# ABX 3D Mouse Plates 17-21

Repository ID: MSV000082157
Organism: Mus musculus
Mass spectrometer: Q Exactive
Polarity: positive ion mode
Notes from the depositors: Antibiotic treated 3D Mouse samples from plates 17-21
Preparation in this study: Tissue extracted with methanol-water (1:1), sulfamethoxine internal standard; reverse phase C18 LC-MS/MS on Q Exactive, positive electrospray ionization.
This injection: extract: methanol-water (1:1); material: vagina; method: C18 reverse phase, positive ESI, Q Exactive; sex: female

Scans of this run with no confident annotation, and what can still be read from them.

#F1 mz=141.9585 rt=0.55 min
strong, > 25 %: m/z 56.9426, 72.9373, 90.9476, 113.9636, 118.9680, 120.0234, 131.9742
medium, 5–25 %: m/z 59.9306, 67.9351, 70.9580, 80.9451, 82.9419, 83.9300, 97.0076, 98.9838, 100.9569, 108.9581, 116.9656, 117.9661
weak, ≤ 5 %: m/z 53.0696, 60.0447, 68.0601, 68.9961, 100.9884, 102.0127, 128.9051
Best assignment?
Likely inorganic or metal-containing ion.

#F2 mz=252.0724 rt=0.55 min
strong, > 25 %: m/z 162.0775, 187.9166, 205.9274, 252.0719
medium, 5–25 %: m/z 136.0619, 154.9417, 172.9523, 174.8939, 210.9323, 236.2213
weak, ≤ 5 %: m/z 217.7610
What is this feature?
Composition C9H10N5O4+; not identified further. A better scan would help confirm this. Some main peaks are unassigned, so the spectrum may be mixed.

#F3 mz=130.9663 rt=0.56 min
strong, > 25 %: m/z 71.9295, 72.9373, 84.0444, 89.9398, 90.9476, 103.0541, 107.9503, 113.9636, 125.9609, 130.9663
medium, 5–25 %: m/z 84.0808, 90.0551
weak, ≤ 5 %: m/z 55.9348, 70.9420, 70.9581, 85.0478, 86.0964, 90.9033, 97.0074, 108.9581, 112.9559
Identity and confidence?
Likely inorganic or metal-containing ion.
